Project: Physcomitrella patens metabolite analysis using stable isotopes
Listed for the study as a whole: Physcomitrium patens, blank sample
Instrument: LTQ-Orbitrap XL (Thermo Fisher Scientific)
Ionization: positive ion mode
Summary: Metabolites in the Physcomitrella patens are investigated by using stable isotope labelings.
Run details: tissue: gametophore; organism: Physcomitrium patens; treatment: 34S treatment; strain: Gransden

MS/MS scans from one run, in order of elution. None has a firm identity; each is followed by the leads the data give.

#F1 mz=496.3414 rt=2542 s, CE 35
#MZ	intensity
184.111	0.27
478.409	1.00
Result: Tentative composition C24H51NO7P+. A better scan would help confirm this. Some main peaks are unassigned, so the spectrum may be mixed.

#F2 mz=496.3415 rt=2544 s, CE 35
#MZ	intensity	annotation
184.062	0.28	C8H10NO4+
478.326	1.00	C24H49NO6P+ loss of H2O
Result: Tentative composition C24H51NO7P+. A better scan would help confirm this.

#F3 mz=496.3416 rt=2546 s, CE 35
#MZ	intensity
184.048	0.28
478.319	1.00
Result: Tentative composition C24H51NO7P+. A better scan would help confirm this. Some main peaks are unassigned, so the spectrum may be mixed.

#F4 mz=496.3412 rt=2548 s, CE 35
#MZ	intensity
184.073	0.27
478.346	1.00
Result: Tentative composition C24H51NO7P+. A better scan would help confirm this. Some main peaks are unassigned, so the spectrum may be mixed.

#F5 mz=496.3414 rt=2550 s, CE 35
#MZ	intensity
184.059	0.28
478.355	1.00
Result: Tentative composition C24H51NO7P+. A better scan would help confirm this. Some main peaks are unassigned, so the spectrum may be mixed.

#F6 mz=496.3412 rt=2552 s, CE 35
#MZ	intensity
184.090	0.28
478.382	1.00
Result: Tentative composition C24H51NO7P+. A better scan would help confirm this. Some main peaks are unassigned, so the spectrum may be mixed.

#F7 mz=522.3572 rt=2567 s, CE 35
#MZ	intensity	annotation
184.114	1.00	C13H14N+
504.347	0.80	C26H51NO6P+ loss of H2O
Result: The ion is C26H53NO7P+. Class: Glycerophospholipids. A better scan would help confirm this.

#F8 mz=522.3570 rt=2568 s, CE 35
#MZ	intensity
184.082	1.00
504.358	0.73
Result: The ion is C26H53NO7P+. A better scan would help confirm this.

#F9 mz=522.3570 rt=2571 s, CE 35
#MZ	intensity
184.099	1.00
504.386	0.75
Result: The ion is C26H53NO7P+. Class: Glycerophospholipids. A better scan would help confirm this.

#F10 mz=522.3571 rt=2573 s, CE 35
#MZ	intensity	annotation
184.064	1.00
504.340	0.79	C26H51NO6P+ loss of H2O
Result: The ion is C26H53NO7P+. Class: Glycerophospholipids. A better scan would help confirm this.

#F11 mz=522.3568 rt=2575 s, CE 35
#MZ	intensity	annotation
184.059	1.00	C8H10NO4+
504.292	0.82
Result: The ion is C26H53NO7P+. Class: Glycerophospholipids. A better scan would help confirm this.

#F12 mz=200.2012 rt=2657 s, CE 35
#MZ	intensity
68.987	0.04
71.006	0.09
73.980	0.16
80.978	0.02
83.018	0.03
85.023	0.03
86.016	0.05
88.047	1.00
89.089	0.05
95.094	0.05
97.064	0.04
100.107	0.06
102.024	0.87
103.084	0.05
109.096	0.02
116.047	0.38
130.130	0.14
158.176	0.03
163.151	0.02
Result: Tentative composition C12H26NO+. Some main peaks are unassigned, so the spectrum may be mixed.

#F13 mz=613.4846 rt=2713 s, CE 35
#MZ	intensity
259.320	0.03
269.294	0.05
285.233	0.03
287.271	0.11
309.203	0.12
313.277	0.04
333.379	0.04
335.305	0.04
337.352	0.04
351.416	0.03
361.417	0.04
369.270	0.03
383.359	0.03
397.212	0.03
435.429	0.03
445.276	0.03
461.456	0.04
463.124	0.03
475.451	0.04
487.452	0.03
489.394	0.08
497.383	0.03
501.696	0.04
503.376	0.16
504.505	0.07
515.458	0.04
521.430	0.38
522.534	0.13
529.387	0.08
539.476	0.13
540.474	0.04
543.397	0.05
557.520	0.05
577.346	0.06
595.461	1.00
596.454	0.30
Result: Tentative composition C39H65O5+. A better scan would help confirm this. Some main peaks are unassigned, so the spectrum may be mixed.

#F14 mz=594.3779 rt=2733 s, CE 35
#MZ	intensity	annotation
184.095	1.00	C9H14NO3+
533.345	0.26
534.274	0.20
535.343	0.22	C27H52O8P+ loss of C2H5NO
Result: A weak lead: PC 21:1;O, C29H56NO9P, [M+H]+. A better scan would help confirm this.

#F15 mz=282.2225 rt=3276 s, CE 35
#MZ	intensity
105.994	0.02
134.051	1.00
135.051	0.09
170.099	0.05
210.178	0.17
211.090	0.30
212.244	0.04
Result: The ion is C20H28N+. A better scan would help confirm this. Some main peaks are unassigned, so the spectrum may be mixed. The spectrum may be mixed.
